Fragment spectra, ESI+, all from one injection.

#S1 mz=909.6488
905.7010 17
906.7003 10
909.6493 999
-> Best ion formula, uncertain: C46H94NaO15+. This ion alone may not settle the call. Observed at 8.1 min.

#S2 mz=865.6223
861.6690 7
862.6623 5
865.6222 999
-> Best ion formula, uncertain: C44H90NaO14+. This ion alone may not settle the call. Observed at 8.1 min.

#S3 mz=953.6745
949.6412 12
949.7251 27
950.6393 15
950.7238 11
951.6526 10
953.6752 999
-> Composition C48H98NaO16+; not identified further. This ion alone may not settle the call. Observed at 8.1 min.

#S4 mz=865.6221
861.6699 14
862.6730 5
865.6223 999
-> Best ion formula, uncertain: C44H90NaO14+. This ion alone may not settle the call. Observed at 8.1 min.

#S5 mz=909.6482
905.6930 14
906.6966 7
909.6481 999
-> Best ion formula, uncertain: C46H94NaO15+. This ion alone may not settle the call. Observed at 8.1 min.

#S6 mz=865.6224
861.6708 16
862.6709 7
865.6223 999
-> Best ion formula, uncertain: C44H90NaO14+. This ion alone may not settle the call. Observed at 8.2 min.

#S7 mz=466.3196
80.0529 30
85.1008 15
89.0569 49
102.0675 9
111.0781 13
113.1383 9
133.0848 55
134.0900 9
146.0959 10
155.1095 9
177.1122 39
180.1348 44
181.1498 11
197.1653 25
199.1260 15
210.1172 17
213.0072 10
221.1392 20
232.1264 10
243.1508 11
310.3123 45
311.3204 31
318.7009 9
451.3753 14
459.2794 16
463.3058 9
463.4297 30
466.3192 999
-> Small ions: 146.0959 C10H12N+, 85.1008 C6H13+. Observed at 8.2 min.

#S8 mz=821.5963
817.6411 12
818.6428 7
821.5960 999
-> Best ion formula, uncertain: C42H86NaO13+. This ion alone may not settle the call. Observed at 8.2 min.

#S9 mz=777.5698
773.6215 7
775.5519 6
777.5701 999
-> Best ion formula, uncertain: C40H82NaO12+. This ion alone may not settle the call. Observed at 8.2 min.

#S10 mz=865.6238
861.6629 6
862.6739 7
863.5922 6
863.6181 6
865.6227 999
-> Best ion formula, uncertain: C44H90NaO14+. This ion alone may not settle the call. Observed at 8.2 min.

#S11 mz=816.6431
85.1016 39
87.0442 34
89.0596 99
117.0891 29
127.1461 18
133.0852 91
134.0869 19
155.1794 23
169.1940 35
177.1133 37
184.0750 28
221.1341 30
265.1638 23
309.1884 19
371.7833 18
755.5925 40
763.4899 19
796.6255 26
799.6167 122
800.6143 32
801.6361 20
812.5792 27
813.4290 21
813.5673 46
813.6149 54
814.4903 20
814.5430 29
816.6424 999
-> Best ion formula, uncertain: C42H90NO13+. A better scan would help confirm this. Observed at 8.2 min.

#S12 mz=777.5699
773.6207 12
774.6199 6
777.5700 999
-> Best ion formula, uncertain: C40H82NaO12+. This ion alone may not settle the call. Observed at 8.2 min.

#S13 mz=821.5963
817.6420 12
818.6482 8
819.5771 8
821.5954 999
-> Best ion formula, uncertain: C42H86NaO13+. This ion alone may not settle the call. Observed at 8.2 min.

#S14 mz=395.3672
81.0698 54 C6H9+
85.1015 35 C6H13+
95.0876 36
97.1028 27
107.0852 31 C8H11+
109.1020 67 C8H13+
117.0692 23 C9H9+
119.0841 31
125.1325 23 C9H17+
131.0861 49 C10H11+
133.1001 74
135.1173 25 C10H15+
145.1015 170 C11H13+
147.1169 91 C11H15+
157.1010 52 C12H13+
159.1154 121
161.1306 67
173.1346 55
185.1322 27 C14H17+
187.1500 23
199.1461 46
213.1635 51 C16H21+ loss of C13H26
227.1796 44 C17H23+ loss of C12H24
241.1980 23
275.2770 38
289.2880 23 C21H37+ loss of C8H10
301.2827 23
395.3672 999 precursor
-> Best ion formula, uncertain: C29H47+. Likely class: Steroids and steroid derivatives. (p = 0.88). Observed at 8.2 min.
Chance of each structure: Ikshusterol, CCC(CCC(C)C1CCC2C3C(O)C=C4CC(O)CCC4(C)C3CCC12C)C(C)C as [M+H-2H2O]+, p=19%; Stigmast-4-ene-3,6-diol, CCC(CCC(C)C1CCC2C3CC(O)C4=CC(O)CCC4(C)C3CCC12C)C(C)C as [M+H-2H2O]+, p=4%; CCC(CCC(C)C1CCC2C3C=CC4=CC=CCC4(C)C3CCC12C)C(C)C as [M+H]+, p=4%; other, p=73%

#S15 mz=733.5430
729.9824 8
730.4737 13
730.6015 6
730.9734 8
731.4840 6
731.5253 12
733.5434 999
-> Best ion formula, uncertain: C38H78NaO11+. This ion alone may not settle the call. Observed at 8.2 min.

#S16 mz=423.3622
81.0703 93 C6H9+
95.0845 104 C7H11+
107.0857 123 C8H11+
109.1007 218 C8H13+
119.0841 171
121.1024 195
123.1191 76
133.1022 135
135.1169 136 C10H15+
137.1322 81 C10H17+
145.0994 95
147.1166 194 C11H15+
149.1317 117 C11H17+
161.1311 83
175.1462 108
177.1259 94
193.1626 83
203.1814 130
205.1562 83
205.1945 112 C15H25+
219.1741 324 C15H23O+
231.1718 80
327.2681 505 C23H35O+ loss of C7H12
328.2804 152
339.2671 230 C24H35O+ loss of C6H12
340.2712 77
421.3437 71
423.3610 999 precursor
-> C30H47O+; most likely C30H46O as [M+H]+. No structure assigned. (p = 0.81). Observed at 8.2 min.

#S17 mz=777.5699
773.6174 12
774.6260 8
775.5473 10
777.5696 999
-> Best ion formula, uncertain: C40H82NaO12+. This ion alone may not settle the call. Observed at 8.2 min.

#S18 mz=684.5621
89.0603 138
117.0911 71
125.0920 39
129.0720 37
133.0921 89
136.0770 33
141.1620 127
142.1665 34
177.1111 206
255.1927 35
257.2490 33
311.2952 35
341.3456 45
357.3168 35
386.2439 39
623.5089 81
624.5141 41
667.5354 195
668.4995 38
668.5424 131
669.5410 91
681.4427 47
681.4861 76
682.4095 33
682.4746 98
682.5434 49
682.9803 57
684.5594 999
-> Composition C36H78NO10+; not identified further. A better scan would help confirm this. Observed at 8.2 min.

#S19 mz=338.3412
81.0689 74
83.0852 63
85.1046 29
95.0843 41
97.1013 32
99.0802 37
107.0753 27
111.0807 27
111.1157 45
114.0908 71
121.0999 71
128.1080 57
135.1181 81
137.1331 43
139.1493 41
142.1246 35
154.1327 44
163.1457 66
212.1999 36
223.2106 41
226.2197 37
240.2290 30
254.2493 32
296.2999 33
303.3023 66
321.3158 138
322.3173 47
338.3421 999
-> A weak lead: FA 22:1 amide, C22H43NO, [M+H]+. Observed at 8.3 min.
